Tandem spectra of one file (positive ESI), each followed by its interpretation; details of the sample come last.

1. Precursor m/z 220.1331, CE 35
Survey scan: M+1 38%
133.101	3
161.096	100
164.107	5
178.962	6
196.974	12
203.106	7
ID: By mass alone: 164.107 C10H14NO+, 161.096 C11H13O+. Retention time: 8.0 min.

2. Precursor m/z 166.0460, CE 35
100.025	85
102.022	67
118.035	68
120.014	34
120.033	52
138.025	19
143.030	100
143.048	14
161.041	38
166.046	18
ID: Reads as magnesium adduct ion (MgC5H8N3O2+). Confidence 0.85. The spectrum may be mixed. Retention time: 7.9 min.

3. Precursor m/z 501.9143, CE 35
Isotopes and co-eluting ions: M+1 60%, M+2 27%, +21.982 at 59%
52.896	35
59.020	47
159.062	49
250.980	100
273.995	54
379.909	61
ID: Likely inorganic or metal-containing ion. This scan alone may not settle the call. Confidence 0.78. Retention time: 18.6 min.

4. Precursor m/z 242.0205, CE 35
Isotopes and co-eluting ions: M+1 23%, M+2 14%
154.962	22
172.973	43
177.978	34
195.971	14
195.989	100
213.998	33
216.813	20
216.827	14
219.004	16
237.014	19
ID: Likely inorganic or metal-containing ion. Confidence 0.80. Retention time: 11.2 min.

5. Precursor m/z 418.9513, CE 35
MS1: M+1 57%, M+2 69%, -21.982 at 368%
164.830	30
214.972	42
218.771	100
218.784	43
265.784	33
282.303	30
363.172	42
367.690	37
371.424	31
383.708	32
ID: Likely inorganic or metal-containing ion. Confidence 0.65. Retention time: 14.0 min.

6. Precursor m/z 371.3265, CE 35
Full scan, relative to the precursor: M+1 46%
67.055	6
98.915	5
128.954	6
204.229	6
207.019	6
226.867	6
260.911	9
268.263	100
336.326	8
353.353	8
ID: Ranked ion formulas (unconfirmed): C21H43N2O3+ (25% of fragment height). Retention time: 7.7 min.

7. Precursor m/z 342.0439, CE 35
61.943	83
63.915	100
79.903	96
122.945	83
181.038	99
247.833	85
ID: Likely inorganic or metal-containing ion. Confidence 0.65. Retention time: 10.0 min.

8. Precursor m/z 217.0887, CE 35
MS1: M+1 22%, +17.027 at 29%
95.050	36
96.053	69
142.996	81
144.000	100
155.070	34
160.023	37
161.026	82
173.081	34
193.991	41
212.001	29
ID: Mass differences fit C4H8 to 161.026. By mass alone: 155.070 C8H11O3+, 95.050 C6H7O+. Retention time: 16.7 min.

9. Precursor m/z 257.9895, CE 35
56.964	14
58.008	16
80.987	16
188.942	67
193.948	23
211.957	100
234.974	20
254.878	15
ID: Likely inorganic or metal-containing ion. Confidence 0.65. Retention time: 10.4 min.

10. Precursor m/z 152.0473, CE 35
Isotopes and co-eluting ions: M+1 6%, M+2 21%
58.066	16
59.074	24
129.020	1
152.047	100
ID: C6H11KNO+; most likely C6H11NO as [M+K]+. No structure assigned. This ion alone may not settle the call. Confidence 0.74. Retention time: 16.9 min.
Fragment ions: m/z 58.066 C3H8N+ (C3H3KO lost); m/z 152.047 C6H11KNO+ precursor

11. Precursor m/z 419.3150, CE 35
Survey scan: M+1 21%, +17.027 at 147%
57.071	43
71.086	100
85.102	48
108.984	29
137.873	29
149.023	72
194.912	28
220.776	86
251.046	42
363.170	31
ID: C26H43O4+; most likely C26H42O4 as [M+H]+. No structure assigned. Some main peaks are unassigned, so the spectrum may be mixed. Retention time: 20.9 min.

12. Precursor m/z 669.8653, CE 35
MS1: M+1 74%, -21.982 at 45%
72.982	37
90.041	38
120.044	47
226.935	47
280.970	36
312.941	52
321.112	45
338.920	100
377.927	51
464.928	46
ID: Likely inorganic or metal-containing ion. Confidence 0.65. Retention time: 12.7 min.

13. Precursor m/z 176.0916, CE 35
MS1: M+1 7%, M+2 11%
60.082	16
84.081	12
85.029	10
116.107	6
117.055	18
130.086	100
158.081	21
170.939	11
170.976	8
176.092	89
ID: C7H14NO4+; most likely C7H13NO4 as [M+H]+. No structure assigned. Class: Carboxylic acids and derivatives. Confidence 0.87. Retention time: 11.2 min.
Fragment ions: m/z 60.082 C3H10N+; m/z 84.081 C5H10N+ (C2H4O4 lost); m/z 85.029 C4H5O2+ (C3H9NO2 lost); m/z 117.055 C5H9O3+ (C2H5NO lost); m/z 130.086 C6H12NO2+ (CH2O2 lost); m/z 158.081 C7H12NO3+ (H2O lost); m/z 176.092 C7H14NO4+ precursor

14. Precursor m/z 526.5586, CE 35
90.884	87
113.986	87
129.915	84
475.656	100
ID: Likely inorganic or metal-containing ion. Confidence 0.65. Retention time: 10.4 min.

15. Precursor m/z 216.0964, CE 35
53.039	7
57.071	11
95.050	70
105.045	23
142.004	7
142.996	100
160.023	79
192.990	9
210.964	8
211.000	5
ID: Not annotated. The spectrum may be mixed. Retention time: 13.8 min.

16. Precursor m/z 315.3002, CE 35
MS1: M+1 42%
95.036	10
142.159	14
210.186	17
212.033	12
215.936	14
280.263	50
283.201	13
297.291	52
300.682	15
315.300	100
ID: Composition C18H39N2O2+; not identified further. This scan alone may not settle the call. Retention time: 7.5 min.

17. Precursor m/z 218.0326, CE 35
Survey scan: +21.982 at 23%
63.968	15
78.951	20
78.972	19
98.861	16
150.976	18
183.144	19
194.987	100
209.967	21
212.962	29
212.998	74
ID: Likely inorganic or metal-containing ion. Confidence 0.65. Retention time: 17.0 min.

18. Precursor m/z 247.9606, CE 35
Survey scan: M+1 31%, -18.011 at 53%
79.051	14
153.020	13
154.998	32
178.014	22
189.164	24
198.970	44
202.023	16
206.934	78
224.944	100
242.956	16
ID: Likely inorganic or metal-containing ion. This scan alone may not settle the call. Confidence 0.78. Retention time: 15.7 min.

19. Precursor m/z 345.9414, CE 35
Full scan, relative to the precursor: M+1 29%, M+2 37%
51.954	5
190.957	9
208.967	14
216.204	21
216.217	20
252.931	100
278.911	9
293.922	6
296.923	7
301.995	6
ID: Likely inorganic or metal-containing ion. Confidence 0.80. Retention time: 17.7 min.

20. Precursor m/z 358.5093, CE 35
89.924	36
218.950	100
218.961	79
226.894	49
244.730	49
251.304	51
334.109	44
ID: Likely inorganic or metal-containing ion. Confidence 0.65. Retention time: 10.7 min.

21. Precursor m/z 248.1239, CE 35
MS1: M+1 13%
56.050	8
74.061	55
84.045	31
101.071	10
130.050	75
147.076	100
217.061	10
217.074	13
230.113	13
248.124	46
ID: [M+H]+ of C9H17N3O5; a weak lead is H-thr-gln-oh, CC(O)C(N)C(=O)NC(CCC(N)=O)C(=O)O or something close to it. Confidence 0.54. Retention time: 10.4 min.
Candidates for C9H17N3O5 [M+H]+, with the chance of each: H-thr-gln-oh, CC(O)C(N)C(=O)NC(CCC(N)=O)C(=O)O, p=0.54; none of these, p=0.46
Fragment ions: m/z 56.050 C3H6N+; m/z 74.061 C3H8NO+; m/z 84.045 C4H6NO+; m/z 101.071 C4H9N2O+; m/z 130.050 C5H8NO3+; m/z 147.076 C5H11N2O3+; m/z 248.124 C9H18N3O5+ precursor

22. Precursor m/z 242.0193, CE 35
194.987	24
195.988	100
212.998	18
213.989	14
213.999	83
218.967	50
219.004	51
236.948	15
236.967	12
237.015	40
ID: Mass differences fit C2H4 to 213.989. Retention time: 19.8 min.

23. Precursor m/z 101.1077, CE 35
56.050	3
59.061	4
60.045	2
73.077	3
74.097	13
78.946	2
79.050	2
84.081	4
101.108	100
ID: Mass differences fit HCN to 74.097, C3H6 to 59.061. By mass alone: 84.081 C5H10N+, 74.097 C4H12N+, 73.077 C3H9N2+. Often a marker: 84.081 (lysine or pipecolate immonium); isomers are possible. The spectrum may be mixed. Retention time: 9.2 min.

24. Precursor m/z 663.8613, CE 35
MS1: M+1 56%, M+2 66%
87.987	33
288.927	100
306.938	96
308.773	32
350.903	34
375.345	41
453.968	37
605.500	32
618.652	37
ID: Likely inorganic or metal-containing ion. Confidence 0.65. Retention time: 23.6 min.

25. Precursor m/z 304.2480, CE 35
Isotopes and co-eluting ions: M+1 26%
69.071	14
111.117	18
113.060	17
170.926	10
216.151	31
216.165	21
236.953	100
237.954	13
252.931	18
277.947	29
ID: By mass alone: 111.117 C8H15+. Retention time: 21.0 min.

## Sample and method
MS platform: Q Exactive
Study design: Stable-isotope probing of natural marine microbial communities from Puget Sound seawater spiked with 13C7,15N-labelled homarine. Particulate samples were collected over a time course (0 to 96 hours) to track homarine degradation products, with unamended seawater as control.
Time: 12 hours
Dose: 90 nM
Method: HILIC positive mode DDA
Treatment: 13C7,15N-labelled homarine
Material: marine particulate matter on filter
Setting: Puget Sound seawater, 8 m depth, summer
Latitude and longitude as deposited: 48.15 N, 123.01 W
Project: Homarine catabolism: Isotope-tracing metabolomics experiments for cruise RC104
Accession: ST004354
